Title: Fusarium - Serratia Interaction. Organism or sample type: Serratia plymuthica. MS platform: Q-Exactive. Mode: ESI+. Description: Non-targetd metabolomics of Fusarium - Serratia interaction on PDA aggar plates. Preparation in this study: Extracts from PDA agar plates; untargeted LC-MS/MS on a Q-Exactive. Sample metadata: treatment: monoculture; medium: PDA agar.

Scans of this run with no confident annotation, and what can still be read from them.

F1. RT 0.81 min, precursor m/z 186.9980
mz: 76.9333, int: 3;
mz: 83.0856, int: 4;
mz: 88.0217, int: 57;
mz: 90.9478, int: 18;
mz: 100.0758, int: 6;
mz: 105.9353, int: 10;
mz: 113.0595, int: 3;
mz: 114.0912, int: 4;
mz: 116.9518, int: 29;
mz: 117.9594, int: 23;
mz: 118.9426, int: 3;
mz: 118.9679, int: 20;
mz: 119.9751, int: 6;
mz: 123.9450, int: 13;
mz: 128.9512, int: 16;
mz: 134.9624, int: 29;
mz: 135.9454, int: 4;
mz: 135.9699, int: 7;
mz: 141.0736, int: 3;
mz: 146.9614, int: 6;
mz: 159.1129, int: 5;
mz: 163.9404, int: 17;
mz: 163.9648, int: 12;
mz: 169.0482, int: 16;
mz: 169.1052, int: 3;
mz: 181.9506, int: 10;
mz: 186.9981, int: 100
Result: Reads as inorganic or metal-containing ion.

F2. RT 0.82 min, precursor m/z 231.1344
mz: 84.9598, int: 4;
mz: 123.0918, int: 78 = C7H11N2+;
mz: 135.0918, int: 1;
mz: 136.0999, int: 1;
mz: 141.0224, int: 13;
mz: 149.1076, int: 3;
mz: 153.1028, int: 6 = C8H13N2O+ (loss of C2H6O3);
mz: 159.0332, int: 22;
mz: 165.1021, int: 1;
mz: 177.0437, int: 4;
mz: 177.1031, int: 1;
mz: 183.1125, int: 1;
mz: 185.0120, int: 5;
mz: 195.1130, int: 11 = C10H15N2O2+ (loss of 2 H2O);
mz: 203.0228, int: 42;
mz: 213.1236, int: 100 = C10H17N2O3+ (loss of H2O);
mz: 221.0338, int: 18;
mz: 231.1342, int: 43 = C10H19N2O4+ precursor
Result: Ion C10H19N2O4+, likely [M+H]+ of C10H18N2O4; structure open.

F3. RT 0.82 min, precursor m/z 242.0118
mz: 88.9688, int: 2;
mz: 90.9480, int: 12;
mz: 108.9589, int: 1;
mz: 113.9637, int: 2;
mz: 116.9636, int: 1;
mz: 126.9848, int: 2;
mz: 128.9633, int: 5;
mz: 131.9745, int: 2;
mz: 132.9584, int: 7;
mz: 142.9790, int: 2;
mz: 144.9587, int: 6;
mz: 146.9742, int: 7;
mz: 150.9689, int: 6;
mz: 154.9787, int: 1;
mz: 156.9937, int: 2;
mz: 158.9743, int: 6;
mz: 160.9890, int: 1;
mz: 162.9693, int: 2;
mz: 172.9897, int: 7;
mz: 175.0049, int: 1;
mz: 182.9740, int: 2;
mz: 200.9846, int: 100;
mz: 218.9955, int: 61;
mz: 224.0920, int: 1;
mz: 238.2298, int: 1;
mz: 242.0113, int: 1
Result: Reads as inorganic or metal-containing ion.

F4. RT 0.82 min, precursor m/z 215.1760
mz: 84.0810, int: 16 = C5H10N+;
mz: 86.0966, int: 16 = C5H12N+;
mz: 88.0757, int: 3 = C4H10NO+;
mz: 109.0761, int: 1;
mz: 126.0914, int: 8 = C7H12NO+ (loss of C4H11NO);
mz: 128.1071, int: 20 = C7H14NO+ (loss of C4H9NO);
mz: 137.0710, int: 33;
mz: 138.1273, int: 6 = C9H16N+ (loss of C2H7NO2);
mz: 145.1340, int: 1;
mz: 155.0814, int: 2;
mz: 156.1386, int: 8 = C9H18NO+ (loss of C2H5NO);
mz: 169.0973, int: 9;
mz: 176.9377, int: 1;
mz: 197.0928, int: 6;
mz: 197.1288, int: 8;
mz: 197.1650, int: 22 = C11H21N2O+ (loss of H2O);
mz: 215.1757, int: 100 = C11H23N2O2+ precursor
Result: Ion C11H23N2O2+, likely [M+H]+ of C11H22N2O2; structure open.

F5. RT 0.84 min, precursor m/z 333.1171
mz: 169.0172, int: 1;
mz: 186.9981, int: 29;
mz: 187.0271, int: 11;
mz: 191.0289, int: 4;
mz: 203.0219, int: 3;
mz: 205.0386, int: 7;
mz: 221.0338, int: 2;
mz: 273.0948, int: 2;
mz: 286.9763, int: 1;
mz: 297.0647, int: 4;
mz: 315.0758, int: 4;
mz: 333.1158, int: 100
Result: Ion formula probably C12H22NaO9+. A better scan would help confirm this.

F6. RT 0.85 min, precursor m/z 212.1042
mz: 125.0711, int: 27 = C6H9N2O+ (loss of C3H5NO2);
mz: 153.0661, int: 10 = C7H9N2O2+ (loss of C2H5NO);
mz: 166.0978, int: 16 = C8H12N3O+ (loss of CH2O2);
mz: 171.0628, int: 3;
mz: 171.0765, int: 1;
mz: 184.1078, int: 4;
mz: 195.0766, int: 100 = C9H11N2O3+ (loss of NH3);
mz: 212.1039, int: 43 = C9H14N3O3+ precursor
Result: Ion C9H14N3O3+, likely [M+H]+ of C9H13N3O3; structure open. Class: Carboxylic acids and derivatives.

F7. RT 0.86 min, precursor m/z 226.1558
mz: 84.0810, int: 6 = C5H10N+;
mz: 85.0286, int: 10 = C4H5O2+;
mz: 96.0444, int: 1;
mz: 125.0710, int: 18 = C6H9N2O+;
mz: 127.0392, int: 5;
mz: 141.0225, int: 12;
mz: 145.0493, int: 10;
mz: 148.0368, int: 11;
mz: 154.0739, int: 1;
mz: 159.0332, int: 25;
mz: 161.9702, int: 1;
mz: 162.0078, int: 2;
mz: 163.0599, int: 12;
mz: 166.0981, int: 2;
mz: 177.0437, int: 2;
mz: 181.1344, int: 7 = C10H17N2O+ (loss of CH3NO);
mz: 185.0121, int: 2;
mz: 203.0228, int: 29;
mz: 204.1256, int: 1;
mz: 208.0968, int: 1;
mz: 209.1286, int: 100 = C11H17N2O2+ (loss of NH3);
mz: 221.0339, int: 14;
mz: 226.1555, int: 57 = C11H20N3O2+ precursor
Result: Ion formula probably C11H20N3O2+. Class: Carboxylic acids and derivatives.
Chance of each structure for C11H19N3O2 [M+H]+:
  NCCCCC1NC(=O)C2CCCN2C1=O (0.24)
  none of these (0.76)

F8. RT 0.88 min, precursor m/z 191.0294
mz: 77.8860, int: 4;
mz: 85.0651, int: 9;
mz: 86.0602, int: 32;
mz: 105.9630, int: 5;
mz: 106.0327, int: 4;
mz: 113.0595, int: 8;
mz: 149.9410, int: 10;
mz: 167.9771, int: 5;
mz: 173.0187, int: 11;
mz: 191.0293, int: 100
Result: Mass differences fit H2O to 173.0187.

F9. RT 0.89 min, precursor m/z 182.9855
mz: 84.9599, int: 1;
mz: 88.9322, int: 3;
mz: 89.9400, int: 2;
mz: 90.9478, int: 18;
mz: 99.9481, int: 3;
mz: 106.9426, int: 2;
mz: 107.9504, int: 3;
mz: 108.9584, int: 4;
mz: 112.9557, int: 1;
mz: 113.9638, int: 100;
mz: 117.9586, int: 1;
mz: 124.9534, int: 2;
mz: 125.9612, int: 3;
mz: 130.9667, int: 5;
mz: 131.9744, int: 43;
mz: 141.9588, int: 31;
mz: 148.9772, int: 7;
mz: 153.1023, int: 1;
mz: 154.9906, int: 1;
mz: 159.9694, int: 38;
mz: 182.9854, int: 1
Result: Reads as inorganic or metal-containing ion.

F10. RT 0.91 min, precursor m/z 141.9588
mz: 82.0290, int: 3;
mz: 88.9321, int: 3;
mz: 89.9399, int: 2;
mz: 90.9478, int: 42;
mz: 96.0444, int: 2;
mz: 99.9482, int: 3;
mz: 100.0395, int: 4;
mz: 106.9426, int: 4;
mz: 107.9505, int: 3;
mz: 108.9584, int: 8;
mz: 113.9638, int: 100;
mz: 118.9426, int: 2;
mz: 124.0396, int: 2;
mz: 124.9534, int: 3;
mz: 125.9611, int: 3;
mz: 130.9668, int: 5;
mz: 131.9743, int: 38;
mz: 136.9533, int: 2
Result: Reads as inorganic or metal-containing ion.

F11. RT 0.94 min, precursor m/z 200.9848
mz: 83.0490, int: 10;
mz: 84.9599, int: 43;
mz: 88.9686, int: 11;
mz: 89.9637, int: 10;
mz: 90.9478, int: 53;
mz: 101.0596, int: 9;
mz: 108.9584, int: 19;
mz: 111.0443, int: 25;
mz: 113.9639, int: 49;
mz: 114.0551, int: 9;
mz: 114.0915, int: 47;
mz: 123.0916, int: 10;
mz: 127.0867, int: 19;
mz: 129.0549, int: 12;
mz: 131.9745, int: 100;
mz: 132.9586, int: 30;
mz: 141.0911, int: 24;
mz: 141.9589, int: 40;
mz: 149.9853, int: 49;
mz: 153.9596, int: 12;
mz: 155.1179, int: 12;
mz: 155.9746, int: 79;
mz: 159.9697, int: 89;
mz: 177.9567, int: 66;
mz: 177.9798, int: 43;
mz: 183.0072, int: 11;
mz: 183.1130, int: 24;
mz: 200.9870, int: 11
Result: Reads as inorganic or metal-containing ion.

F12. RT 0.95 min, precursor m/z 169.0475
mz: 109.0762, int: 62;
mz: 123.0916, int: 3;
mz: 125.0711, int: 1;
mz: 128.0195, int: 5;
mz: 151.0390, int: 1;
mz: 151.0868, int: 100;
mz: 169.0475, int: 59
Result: Ion formula probably C6H10NaO4+. Some main peaks are unassigned, so the spectrum may be mixed.

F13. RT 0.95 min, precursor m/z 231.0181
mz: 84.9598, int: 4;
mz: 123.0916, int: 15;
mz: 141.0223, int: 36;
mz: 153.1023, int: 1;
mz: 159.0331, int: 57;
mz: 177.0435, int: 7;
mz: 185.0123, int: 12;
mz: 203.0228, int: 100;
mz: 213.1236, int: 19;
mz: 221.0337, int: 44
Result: Likely calcium adduct ion: CaC7H11O6+.

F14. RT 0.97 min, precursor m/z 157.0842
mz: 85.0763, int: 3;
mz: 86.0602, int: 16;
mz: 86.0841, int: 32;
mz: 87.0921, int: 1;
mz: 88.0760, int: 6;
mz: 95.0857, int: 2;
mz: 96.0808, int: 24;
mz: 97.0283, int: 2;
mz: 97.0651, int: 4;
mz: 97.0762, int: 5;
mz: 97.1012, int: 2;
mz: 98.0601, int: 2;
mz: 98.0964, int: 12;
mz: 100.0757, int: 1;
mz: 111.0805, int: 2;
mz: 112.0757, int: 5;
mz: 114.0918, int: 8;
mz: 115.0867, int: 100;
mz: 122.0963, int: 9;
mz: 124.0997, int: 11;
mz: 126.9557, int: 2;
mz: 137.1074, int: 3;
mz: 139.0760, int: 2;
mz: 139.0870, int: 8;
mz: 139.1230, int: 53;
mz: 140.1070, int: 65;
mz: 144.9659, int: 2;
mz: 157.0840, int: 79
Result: Small ions: 122.0963 C8H12N+, 115.0867 C5H11N2O+, 88.0760 C4H10NO+, 86.0602 C4H8NO+.

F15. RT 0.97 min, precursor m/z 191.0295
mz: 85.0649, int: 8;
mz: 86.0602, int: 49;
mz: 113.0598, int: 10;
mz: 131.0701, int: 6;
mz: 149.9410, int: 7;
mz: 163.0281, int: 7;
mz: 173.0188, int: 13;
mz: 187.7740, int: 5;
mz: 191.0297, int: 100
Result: Mass differences fit H2O to 173.0188.

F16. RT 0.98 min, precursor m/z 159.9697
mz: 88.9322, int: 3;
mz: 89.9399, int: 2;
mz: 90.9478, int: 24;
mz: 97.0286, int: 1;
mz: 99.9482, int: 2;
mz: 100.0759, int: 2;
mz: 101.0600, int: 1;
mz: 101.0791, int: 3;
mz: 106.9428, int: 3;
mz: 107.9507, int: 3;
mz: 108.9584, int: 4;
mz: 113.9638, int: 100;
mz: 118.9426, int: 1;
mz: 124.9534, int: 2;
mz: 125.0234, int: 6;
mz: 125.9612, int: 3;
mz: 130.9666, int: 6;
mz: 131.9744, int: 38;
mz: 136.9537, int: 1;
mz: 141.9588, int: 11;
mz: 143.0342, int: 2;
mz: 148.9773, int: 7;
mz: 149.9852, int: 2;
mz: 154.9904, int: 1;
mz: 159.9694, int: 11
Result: Reads as inorganic or metal-containing ion.

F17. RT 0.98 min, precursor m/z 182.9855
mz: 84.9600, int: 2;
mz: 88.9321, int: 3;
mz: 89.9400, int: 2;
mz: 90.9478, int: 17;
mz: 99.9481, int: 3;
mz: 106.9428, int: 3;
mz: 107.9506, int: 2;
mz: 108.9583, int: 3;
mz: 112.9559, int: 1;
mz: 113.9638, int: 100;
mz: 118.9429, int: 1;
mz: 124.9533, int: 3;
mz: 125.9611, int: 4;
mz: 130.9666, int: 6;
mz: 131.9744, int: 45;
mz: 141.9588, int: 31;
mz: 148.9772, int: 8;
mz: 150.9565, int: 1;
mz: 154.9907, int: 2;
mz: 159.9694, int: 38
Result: Reads as inorganic or metal-containing ion.

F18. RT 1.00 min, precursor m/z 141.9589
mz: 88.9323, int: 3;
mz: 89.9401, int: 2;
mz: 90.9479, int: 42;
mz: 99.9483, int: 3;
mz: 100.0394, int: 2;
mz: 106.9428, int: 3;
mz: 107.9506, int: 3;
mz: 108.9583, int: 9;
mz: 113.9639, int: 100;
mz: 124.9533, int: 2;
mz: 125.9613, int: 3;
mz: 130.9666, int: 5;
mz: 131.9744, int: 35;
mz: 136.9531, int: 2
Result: Reads as inorganic or metal-containing ion.

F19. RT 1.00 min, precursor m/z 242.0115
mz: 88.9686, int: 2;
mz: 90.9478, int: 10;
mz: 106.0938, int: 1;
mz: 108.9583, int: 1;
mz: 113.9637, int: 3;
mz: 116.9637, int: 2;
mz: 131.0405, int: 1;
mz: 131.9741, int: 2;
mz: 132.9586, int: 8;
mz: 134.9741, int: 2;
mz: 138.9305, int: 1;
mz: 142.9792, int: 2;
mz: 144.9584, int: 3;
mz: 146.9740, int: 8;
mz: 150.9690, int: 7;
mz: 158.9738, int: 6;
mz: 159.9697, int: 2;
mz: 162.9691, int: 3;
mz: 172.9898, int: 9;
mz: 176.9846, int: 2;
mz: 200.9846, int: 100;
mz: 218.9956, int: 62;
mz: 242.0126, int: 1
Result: Reads as inorganic or metal-containing ion.
